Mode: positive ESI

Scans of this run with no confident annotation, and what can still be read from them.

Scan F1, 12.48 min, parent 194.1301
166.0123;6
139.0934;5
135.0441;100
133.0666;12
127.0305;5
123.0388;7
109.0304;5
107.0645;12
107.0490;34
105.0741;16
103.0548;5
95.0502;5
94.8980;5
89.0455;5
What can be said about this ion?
Composition C10H16N3O+; not identified further. A better scan would help confirm this.

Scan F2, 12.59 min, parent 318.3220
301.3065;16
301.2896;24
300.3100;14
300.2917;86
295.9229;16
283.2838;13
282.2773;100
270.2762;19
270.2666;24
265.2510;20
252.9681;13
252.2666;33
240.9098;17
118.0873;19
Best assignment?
Tentative composition C22H40N+. A better scan would help confirm this. Much of the strong signal is not assigned to this ion.

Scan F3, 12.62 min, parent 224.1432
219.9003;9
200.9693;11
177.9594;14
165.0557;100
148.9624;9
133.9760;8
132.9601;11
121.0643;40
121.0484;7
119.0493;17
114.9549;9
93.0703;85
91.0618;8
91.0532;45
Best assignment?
Tentative formulas, best first: C16H18N+ (33% of fragment height).

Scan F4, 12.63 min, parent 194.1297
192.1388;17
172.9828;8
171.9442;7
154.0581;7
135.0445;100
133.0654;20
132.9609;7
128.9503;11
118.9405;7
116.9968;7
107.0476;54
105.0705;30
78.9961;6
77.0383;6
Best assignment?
Tentative composition C10H16N3O+. The call may need more than this one scan.

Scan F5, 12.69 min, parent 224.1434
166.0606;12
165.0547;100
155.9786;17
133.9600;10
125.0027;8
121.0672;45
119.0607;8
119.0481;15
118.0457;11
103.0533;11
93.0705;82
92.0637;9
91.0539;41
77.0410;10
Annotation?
Fragments with one fitting formula: 93.0705 C7H9+.

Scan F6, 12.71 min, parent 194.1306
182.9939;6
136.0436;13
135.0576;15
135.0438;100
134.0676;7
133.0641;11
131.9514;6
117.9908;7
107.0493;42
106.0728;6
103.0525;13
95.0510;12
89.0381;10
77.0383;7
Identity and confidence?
Tentative composition C10H16N3O+. The call may need more than this one scan.

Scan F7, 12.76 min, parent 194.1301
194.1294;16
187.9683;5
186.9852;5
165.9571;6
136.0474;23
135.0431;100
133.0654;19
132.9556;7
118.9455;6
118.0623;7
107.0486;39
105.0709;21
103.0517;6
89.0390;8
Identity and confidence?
Tentative composition C10H16N3O+.

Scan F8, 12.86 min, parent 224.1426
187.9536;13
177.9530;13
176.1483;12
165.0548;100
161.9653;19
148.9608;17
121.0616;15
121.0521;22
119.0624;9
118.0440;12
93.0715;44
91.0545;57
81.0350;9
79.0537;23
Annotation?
Fragments with one fitting formula: 93.0715 C7H9+.

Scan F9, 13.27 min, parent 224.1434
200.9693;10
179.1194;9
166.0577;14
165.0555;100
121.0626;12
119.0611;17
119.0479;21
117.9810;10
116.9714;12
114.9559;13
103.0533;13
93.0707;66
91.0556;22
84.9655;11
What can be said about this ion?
Fragments with one fitting formula: 93.0707 C7H9+.

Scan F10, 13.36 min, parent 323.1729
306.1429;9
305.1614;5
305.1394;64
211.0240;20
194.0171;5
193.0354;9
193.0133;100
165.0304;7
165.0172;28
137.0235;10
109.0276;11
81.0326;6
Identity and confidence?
Tentative formulas, best first: C15H23N4O4+ (72% of fragment height).

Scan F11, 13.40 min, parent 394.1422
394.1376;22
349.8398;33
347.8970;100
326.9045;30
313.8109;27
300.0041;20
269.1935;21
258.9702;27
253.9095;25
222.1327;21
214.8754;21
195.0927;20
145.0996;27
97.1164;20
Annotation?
No annotation.

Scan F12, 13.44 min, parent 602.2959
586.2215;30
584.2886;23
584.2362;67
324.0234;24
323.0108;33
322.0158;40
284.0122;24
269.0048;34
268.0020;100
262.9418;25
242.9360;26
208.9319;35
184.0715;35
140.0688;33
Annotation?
No confident match or formula.

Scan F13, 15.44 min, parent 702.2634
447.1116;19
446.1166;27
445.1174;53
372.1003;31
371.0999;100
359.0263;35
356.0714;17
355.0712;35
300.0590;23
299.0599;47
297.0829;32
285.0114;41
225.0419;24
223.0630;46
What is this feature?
Likely siloxane background ion. (p = 0.95)

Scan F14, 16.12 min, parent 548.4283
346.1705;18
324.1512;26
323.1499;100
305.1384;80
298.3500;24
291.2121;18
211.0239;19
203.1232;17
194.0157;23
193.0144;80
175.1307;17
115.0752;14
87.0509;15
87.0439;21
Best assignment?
Fragments with one fitting formula: 87.0439 C4H7O2+.

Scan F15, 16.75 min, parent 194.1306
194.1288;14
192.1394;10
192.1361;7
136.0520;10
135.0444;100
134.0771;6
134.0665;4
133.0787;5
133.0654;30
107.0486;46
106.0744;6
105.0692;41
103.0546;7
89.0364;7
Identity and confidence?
Composition C10H16N3O+; not identified further. A better scan would help confirm this. (p = 0.92).
Candidates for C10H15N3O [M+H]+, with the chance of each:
- Guanoxyfen, N=C(N)NCCCOc1ccccc1 0.35
- N-[2-(1H-imidazol-5-yl)ethyl]-3-methylbut-2-enamide, CC(C)=CC(=O)NCCc1cnc[nH]1 0.08
- none of these 0.57
Peaks:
- 103.0546 = C8H7+ loss of C2H9N3O
- 105.0692 = C8H9+ loss of C2H7N3O
- 107.0486 = C7H7O+ loss of C3H9N3
- 133.0654 = C9H9O+ loss of CH7N3
- 136.0520 = C6H6N3O+ loss of C4H10
- 194.1288 = precursor

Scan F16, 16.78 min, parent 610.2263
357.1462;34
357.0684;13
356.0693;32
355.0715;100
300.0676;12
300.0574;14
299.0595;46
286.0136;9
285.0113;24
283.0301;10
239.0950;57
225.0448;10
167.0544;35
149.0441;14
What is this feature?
Likely siloxane background ion. (p = 0.95)

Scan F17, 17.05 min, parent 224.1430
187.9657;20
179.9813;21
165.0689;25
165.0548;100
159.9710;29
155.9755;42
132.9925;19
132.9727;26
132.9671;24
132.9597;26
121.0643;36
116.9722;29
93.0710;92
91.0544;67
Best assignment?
Mass differences fit C3H9N to 165.0689. Fragments with one fitting formula: 93.0710 C7H9+.

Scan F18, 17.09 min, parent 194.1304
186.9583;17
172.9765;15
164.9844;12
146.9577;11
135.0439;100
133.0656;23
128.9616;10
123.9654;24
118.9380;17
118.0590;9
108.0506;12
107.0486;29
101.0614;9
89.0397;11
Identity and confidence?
Tentative composition C10H16N3O+. The call may need more than this one scan.

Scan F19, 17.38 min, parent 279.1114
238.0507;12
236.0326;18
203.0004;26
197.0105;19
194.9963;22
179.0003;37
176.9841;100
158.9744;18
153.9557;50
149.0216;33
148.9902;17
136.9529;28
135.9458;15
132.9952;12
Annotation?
Likely metal adduct ion. (p = 0.54)

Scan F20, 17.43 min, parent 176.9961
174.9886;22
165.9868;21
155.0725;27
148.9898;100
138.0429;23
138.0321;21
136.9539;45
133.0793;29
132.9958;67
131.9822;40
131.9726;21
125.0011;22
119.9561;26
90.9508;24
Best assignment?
Mass differences fit CH3NO to 131.9726.

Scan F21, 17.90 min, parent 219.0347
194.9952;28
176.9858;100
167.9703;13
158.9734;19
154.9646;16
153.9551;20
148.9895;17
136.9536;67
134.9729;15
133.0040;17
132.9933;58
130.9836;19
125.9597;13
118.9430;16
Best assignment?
Reads as iron adduct ion (FeC7H15O4+). (p = 0.97)

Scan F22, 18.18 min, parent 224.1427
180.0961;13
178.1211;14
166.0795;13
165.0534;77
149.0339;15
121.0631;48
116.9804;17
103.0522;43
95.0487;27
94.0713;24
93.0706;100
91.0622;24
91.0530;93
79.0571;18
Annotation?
Fragments with one fitting formula: 93.0706 C7H9+. Tentative formulas, best first: C11H18N3O2+ (59% of fragment height).

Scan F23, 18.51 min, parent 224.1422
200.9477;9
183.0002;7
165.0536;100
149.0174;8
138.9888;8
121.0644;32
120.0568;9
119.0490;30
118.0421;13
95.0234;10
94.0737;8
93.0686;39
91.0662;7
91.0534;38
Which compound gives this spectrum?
Tentative formulas, best first: C11H18N3O2+ (61% of fragment height).

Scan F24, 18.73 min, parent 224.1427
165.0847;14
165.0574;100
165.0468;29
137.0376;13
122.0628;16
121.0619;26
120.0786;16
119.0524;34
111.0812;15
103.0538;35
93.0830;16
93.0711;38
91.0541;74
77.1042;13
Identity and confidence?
Fragments with one fitting formula: 93.0711 C7H9+. Tentative formulas, best first: C16H18N+ (36% of fragment height).

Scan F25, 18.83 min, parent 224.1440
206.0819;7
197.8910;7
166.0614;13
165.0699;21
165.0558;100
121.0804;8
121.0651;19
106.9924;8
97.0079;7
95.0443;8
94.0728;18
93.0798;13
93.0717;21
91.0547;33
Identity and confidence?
Mass differences fit C3H9N to 165.0699. Tentative formulas, best first: C16H18N+ (34% of fragment height). Top candidate: [M+H]+ of C16H17N. Under C16H18N+: peaks explained: 165.0699 C13H9+, 93.0717 C7H9+, 91.0547 C7H7+.

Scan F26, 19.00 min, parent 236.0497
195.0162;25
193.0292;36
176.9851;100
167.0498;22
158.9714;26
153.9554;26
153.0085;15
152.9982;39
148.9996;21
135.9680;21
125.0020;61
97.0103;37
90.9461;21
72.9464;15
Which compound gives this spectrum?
Unknown.

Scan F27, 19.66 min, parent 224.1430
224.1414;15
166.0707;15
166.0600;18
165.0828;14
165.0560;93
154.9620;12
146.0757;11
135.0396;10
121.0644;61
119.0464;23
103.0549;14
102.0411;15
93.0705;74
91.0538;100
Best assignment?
Fragments with one fitting formula: 93.0705 C7H9+. Tentative formulas, best first: C16H18N+ (35% of fragment height).

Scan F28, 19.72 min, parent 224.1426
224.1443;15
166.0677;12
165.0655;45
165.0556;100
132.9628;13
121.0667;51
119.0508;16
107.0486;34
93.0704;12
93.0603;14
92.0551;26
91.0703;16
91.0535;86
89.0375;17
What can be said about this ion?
Mass differences fit C3H9N to 165.0655.

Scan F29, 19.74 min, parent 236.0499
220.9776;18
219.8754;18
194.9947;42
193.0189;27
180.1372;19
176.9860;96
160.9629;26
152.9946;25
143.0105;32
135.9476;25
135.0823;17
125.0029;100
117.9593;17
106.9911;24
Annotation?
Not annotated.
